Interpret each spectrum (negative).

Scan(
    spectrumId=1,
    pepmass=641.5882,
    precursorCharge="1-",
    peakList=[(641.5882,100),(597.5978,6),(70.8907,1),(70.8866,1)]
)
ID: Ion formula probably C43H77O3-. Eluted at 1571 s. CE 21.5.
Fragment ions: 641.5882 = precursor | 597.5978 = C42H77O- (CO2 lost)

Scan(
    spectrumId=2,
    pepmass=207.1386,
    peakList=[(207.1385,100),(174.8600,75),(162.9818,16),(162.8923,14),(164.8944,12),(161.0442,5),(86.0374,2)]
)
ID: Reads as inorganic or metal-containing ion. The spectrum may be mixed. Eluted at 1571 s. CE 21.5.

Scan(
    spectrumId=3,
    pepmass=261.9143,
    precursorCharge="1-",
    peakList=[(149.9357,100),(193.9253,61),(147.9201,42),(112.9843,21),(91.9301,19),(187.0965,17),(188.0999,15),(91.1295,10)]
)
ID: Reads as inorganic or metal-containing ion. Eluted at 1571 s. CE 21.5.

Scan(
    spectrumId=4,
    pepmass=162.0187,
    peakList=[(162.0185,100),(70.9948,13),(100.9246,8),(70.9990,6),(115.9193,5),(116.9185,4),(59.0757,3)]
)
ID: Reads as inorganic or metal-containing ion. A better scan would help confirm this. Eluted at 1571 s. CE 21.5.

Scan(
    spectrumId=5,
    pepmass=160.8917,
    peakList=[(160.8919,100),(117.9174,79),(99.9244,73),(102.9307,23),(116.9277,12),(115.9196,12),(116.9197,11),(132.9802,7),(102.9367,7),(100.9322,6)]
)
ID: Reads as inorganic or metal-containing ion. The spectrum may be mixed. Eluted at 1572 s. CE 21.5.

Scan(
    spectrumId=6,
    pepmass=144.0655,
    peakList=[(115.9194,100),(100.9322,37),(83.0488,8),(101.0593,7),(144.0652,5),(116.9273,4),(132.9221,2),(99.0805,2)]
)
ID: Reads as inorganic or metal-containing ion. Eluted at 1572 s. CE 21.5.

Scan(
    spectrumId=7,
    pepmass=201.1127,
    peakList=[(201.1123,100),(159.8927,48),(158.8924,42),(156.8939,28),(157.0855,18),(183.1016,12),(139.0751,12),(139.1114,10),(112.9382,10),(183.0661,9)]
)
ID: The ion is C10H17O4-. The spectrum may be mixed. Eluted at 1572 s. CE 21.5.

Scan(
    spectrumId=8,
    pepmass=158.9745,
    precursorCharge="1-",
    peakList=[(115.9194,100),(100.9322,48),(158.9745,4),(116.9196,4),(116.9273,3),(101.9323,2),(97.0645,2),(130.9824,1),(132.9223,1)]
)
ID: Reads as inorganic or metal-containing ion. Eluted at 1572 s. CE 21.5.

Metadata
Source: Solanum lycopersicum
Instrument: Thermo Q Exactive Plus Orbitrap
Preparation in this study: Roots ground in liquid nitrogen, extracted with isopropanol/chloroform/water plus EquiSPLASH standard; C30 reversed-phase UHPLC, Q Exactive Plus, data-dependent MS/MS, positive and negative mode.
Sample metadata: method: C30 reversed phase, negative mode; material: roots; strain: Moneymaker; treatment: hypoxia (48 h waterlogging); extract: isopropanol/chloroform/methanol lipid extraction
Data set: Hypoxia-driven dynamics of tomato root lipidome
